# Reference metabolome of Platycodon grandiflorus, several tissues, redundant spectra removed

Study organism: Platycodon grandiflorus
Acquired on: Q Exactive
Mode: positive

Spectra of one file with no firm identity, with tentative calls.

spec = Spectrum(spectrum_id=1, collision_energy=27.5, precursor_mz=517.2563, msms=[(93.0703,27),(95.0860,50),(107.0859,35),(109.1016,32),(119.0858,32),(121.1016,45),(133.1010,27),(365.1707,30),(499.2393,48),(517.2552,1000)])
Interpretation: By mass alone: 133.1010 C10H13+, 121.1016 C9H13+, 119.0858 C9H11+, 109.1016 C8H13+, 107.0859 C8H11+, 95.0860 C7H11+, 93.0703 C7H9+.

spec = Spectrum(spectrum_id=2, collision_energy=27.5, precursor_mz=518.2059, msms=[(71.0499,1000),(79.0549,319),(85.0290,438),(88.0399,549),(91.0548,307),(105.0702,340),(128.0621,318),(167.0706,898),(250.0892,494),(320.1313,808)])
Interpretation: By mass alone: 105.0702 C8H9+, 91.0548 C7H7+, 88.0399 C3H6NO2+, 85.0290 C4H5O2+, 79.0549 C6H7+. Commonly read as 91.0548 (benzyl or tropylium), though other structures fit.

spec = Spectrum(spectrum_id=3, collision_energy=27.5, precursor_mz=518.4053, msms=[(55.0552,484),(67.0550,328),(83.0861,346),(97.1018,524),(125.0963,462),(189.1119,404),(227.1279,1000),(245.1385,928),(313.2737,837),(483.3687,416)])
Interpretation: Ion formula probably C28H56NO7+.
Fragment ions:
55.0552 C4H7+
67.0550 C5H7+
83.0861 C6H11+
97.1018 C7H13+
125.0963 C8H13O+
189.1119 C9H17O4+
227.1279 C12H19O4+
245.1385 C12H21O5+
313.2737 C19H37O3+
483.3687 C28H51O6+ (H2O + NH3 lost)

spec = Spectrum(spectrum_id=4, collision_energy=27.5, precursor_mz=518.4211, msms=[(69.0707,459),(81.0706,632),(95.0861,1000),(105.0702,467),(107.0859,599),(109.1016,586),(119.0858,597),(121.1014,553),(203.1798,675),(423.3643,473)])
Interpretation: Likely formula C32H52O4 ([M+NH4]+, ion C32H56NO4+). Estimated probability 0.90.
Fragment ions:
69.0707 C5H9+
81.0706 C6H9+
95.0861 C7H11+
105.0702 C8H9+
107.0859 C8H11+
109.1016 C8H13+
119.0858 C9H11+
121.1014 C9H13+
203.1798 C15H23+
423.3643 C30H47O+ (C2H9NO3 lost)

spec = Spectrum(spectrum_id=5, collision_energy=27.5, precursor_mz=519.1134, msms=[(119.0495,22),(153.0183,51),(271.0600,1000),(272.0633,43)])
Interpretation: [M+H]+ of C24H22O13; probably O=C(O)CC(=O)OCC1OC(Oc2cc(O)c3c(=O)cc(-c4ccc(O)cc4)oc3c2)C(O)C(O)C1O or a near isomer. Estimated probability 0.84.
Fragment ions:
153.0183 C7H5O4+
271.0600 C15H11O5+

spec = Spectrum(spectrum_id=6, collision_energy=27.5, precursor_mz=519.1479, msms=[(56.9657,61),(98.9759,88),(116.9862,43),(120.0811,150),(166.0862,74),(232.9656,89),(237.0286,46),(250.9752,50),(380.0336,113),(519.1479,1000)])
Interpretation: By mass alone: 120.0811 C8H10N+. Commonly read as 120.0811 (phenylalanine immonium), though other structures fit.

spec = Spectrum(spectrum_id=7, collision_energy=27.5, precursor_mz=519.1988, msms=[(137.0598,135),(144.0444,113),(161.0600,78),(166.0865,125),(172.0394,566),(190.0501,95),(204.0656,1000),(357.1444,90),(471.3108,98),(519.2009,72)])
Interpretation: By mass alone: 144.0444 C9H6NO+. Ranked ion formulas (unconfirmed): C25H31N2O10+ 0.19; C26H35N2O5S2+ 0.09.

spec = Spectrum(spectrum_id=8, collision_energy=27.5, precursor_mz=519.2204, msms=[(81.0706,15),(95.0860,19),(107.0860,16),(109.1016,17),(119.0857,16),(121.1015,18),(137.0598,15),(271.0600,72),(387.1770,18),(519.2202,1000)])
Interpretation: Ion formula probably C25H36NaO10+. Estimated probability 0.81.
Fragment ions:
81.0706 C6H9+
95.0860 C7H11+
107.0860 C8H11+
109.1016 C8H13+
119.0857 C9H11+
121.1015 C9H13+
137.0598 C8H9O2+
271.0600 C15H11O5+
519.2202 C25H36NaO10+ (precursor)
